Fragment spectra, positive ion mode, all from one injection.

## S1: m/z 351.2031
- faint (0-10%): 164.9200; 84.0443 [C4H6NO+]; 80.9480; 101.1074 [C5H13N2+]; 187.1083 [C8H15N2O3+ (loss of C9H12N2O)]; 169.0971 [C8H13N2O2+ (loss of C9H14N2O2)]; 177.1022 [C10H13N2O+ (loss of C7H14N2O3)]; 191.9592; 61.9732; 60.0092
- moderate (10-40%): 186.1239 [C8H16N3O2+ (loss of C9H11NO2)]
- intense (40-100%): 351.2031 [C17H27N4O4+ (precursor)]; 204.1341 [C8H18N3O3+ (loss of C9H9NO)]; 120.0807 [C8H10N+]; 129.1022 [C6H13N2O+]; 84.0808 [C5H10N+]; 147.1127 [C6H15N2O2+]; 130.0862 [C6H12NO2+]
Interpretation: [M+H]+ of C17H26N4O4; a weak lead is phenylalanylglycyllysine, NCCCCC(NC(=O)CNC(=O)C(N)Cc1ccccc1)C(=O)O or something close to it. Class: Polypeptides. It comes off at 1.0 min.
Ranked candidates for C17H26N4O4 [M+H]+: phenylalanylglycyllysine, NCCCCC(NC(=O)CNC(=O)C(N)Cc1ccccc1)C(=O)O (44%); not listed (56%)

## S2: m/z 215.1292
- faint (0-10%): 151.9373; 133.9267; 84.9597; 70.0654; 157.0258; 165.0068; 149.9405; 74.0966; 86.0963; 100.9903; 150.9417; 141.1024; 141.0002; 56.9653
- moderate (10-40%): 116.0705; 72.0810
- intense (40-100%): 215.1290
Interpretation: Fragments with one fitting formula: 86.0963 C5H12N+. Formula: undetermined. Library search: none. It comes off at 1.1 min.

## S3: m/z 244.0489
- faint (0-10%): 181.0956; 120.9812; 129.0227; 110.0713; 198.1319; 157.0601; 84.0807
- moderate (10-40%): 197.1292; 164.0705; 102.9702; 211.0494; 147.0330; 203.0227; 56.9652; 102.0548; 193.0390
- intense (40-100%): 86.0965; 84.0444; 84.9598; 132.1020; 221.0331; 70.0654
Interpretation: Fragments with one fitting formula: 157.0601 C6H9N2O3+, 110.0713 C5H8N3+, 102.0548 C4H8NO2+, 86.0965 C5H12N+, 84.0807 C5H10N+, 84.0444 C4H6NO+, 70.0654 C4H8N+. Formula: undetermined. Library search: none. It comes off at 1.2 min.

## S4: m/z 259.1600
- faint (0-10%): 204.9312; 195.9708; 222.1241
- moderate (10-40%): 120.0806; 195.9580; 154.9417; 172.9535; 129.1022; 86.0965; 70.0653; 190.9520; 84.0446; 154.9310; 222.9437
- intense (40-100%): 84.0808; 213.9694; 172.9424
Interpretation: Fragments with one fitting formula: 129.1022 C6H13N2O+, 86.0965 C5H12N+, 84.0808 C5H10N+, 84.0446 C4H6NO+, 70.0653 C4H8N+. Formula: undetermined. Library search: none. It comes off at 1.2 min.

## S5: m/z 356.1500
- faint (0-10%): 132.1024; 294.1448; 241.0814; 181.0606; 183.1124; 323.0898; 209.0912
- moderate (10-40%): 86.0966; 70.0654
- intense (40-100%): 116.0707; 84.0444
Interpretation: Fragments with one fitting formula: 132.1024 C6H14NO2+, 116.0707 C5H10NO2+, 86.0966 C5H12N+, 84.0444 C4H6NO+, 70.0654 C4H8N+. Formula: undetermined. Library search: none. It comes off at 1.4 min.

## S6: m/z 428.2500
- faint (0-10%): 147.0760 [C5H11N2O3+]; 339.2017 [C16H27N4O4+ (loss of C3H7NO2)]; 84.0448 [C4H6NO+]; 90.0550 [C3H8NO2+]; 428.2527 [C19H34N5O6+ (precursor)]; 72.0812 [C4H10N+]; 306.6878; 155.0823 [C7H11N2O2+]; 182.7977
- moderate (10-40%): 244.1297 [C10H18N3O4+ (loss of C9H16N2O2)]; 86.0965 [C5H12N+]; 211.1442 [C11H19N2O2+]; 101.0706 [C4H9N2O+]
- intense (40-100%): 70.0654 [C4H8N+]; 200.1030 [C8H14N3O3+]; 183.1490 [C10H19N2O+]; 201.0871 [C8H13N2O4+]; 218.1137 [C8H16N3O4+]
Interpretation: [M+H]+ of C19H33N5O6; a weak lead is CC(C)CC(NC(=O)C1CCCN1)C(=O)NC(CCC(N)=O)C(=O)NC(C)C(=O)O or something close to it. Class: Polypeptides. It comes off at 1.4 min.
Ranked candidates for C19H33N5O6 [M+H]+: CC(C)CC(NC(=O)C1CCCN1)C(=O)NC(CCC(N)=O)C(=O)NC(C)C(=O)O (32%); CCC(C)C(NC(=O)C1CCCN1)C(=O)NC(CCC(N)=O)C(=O)NC(C)C(=O)O (25%); not listed (43%)

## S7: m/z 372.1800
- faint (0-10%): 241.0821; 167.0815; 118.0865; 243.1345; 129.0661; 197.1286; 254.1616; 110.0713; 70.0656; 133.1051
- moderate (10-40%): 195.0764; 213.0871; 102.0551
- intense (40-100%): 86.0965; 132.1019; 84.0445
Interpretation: Fragments with one fitting formula: 167.0815 C8H11N2O2+, 132.1019 C6H14NO2+, 118.0865 C5H12NO2+, 102.0551 C4H8NO2+, 86.0965 C5H12N+, 84.0445 C4H6NO+. Formula: undetermined. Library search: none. It comes off at 1.7 min.

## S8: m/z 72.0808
- faint (0-10%): 56.0499 [C3H6N+ (loss of CH4)]; 53.0391
- moderate (10-40%): 57.0578
- intense (40-100%): 55.0547 [C4H7+ (loss of NH3)]; 72.0810 [C4H10N+ (precursor)]
Interpretation: Likely formula C4H9N ([M+H]+, ion C4H10N+). It comes off at 1.8 min.
Ranked candidates: Pyrrolidine, C1CCNC1 as [M+H]+ (42%); 1-amino-2-methylpropan-2-ol, CC(C)(O)CN as [M+H-H2O]+ (5%); not listed (53%)

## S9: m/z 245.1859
- faint (0-10%): 187.0967; 69.0702 [C5H9+ (loss of C7H16N2O3)]; 132.1019; 245.1862 [C12H25N2O3+ (precursor)]; 87.0998; 60.0812
- moderate (10-40%): 85.0285 [C4H5O2+ (loss of C8H20N2O)]
- intense (40-100%): 86.0965 [C5H12N+ (loss of C7H13NO3)]
Interpretation: [M+H]+ of C12H24N2O3; a weak lead is Leucylleucine, CC(C)CC(N)C(=O)NC(CC(C)C)C(=O)O or something close to it. Class: Carboxylic acids and derivatives. It comes off at 2.8 min.
Ranked candidates for C12H24N2O3 [M+H]+: Leucylleucine, CC(C)CC(N)C(=O)NC(CC(C)C)C(=O)O (56%); H-Leu-Ile-OH, CCC(C)C(NC(=O)C(N)CC(C)C)C(=O)O (5%); H-Ile-Leu-OH, CCC(C)C(N)C(=O)NC(CC(C)C)C(=O)O (4%); Isoleucylisoleucine, CCC(C)C(N)C(=O)NC(C(=O)O)C(C)CC (3%); not listed (32%)

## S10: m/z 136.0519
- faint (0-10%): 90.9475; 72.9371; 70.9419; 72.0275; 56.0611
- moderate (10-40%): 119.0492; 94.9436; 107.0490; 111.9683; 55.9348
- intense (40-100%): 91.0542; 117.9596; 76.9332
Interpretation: Fragments with one fitting formula: 107.0490 C7H7O+, 91.0542 C7H7+. Formula: undetermined. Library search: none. It comes off at 3.1 min.

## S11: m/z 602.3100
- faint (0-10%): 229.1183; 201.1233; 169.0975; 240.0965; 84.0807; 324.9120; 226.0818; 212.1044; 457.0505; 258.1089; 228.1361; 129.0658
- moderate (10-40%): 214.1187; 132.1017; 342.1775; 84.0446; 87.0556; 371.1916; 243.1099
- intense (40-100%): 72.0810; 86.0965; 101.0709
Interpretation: Fragments with one fitting formula: 169.0975 C8H13N2O2+, 132.1017 C6H14NO2+, 129.0658 C5H9N2O2+, 101.0709 C4H9N2O+, 87.0556 C3H7N2O+, 86.0965 C5H12N+, 84.0807 C5H10N+, 84.0446 C4H6NO+, 72.0810 C4H10N+. Formula: undetermined. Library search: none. It comes off at 3.1 min.

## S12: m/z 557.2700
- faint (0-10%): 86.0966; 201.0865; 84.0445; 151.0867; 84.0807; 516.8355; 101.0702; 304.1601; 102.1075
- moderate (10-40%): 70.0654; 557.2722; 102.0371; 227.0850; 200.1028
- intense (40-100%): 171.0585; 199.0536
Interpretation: Fragments with one fitting formula: 151.0867 C8H11N2O+, 86.0966 C5H12N+, 84.0807 C5H10N+, 84.0445 C4H6NO+, 70.0654 C4H8N+. Formula: undetermined. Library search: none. It comes off at 3.1 min.

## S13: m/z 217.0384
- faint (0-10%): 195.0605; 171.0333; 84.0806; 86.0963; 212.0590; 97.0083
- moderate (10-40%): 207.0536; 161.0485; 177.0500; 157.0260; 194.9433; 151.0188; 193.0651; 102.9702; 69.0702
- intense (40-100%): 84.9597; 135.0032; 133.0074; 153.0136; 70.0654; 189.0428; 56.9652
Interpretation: Neutral losses: CO to 189.0428. Fragments with one fitting formula: 84.0806 C5H10N+, 70.0654 C4H8N+, 69.0702 C5H9+. Formula: undetermined. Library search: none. It comes off at 3.1 min.

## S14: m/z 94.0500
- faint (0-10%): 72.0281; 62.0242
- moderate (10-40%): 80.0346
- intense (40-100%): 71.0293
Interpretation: Ion formula probably C2H8NO3+. This ion alone may not settle the call. Some main peaks are unassigned, so the spectrum may be mixed. It comes off at 3.1 min.

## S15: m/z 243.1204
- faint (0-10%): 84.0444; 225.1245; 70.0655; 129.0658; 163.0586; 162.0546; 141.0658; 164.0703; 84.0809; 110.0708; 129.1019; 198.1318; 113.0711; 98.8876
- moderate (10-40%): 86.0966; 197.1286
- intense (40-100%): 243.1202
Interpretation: Fragments with one fitting formula: 86.0966 C5H12N+, 84.0444 C4H6NO+, 70.0655 C4H8N+. Formula: undetermined. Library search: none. It comes off at 3.2 min.

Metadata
Source given for the study: food fermentation metagenome
Mass spectrometer: Q Exactive
Preparation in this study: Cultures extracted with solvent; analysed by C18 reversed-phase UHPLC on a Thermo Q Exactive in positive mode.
Run details: method: C18 RP-UHPLC positive, Q Exactive
Study: cheese cultures - Jan 2018
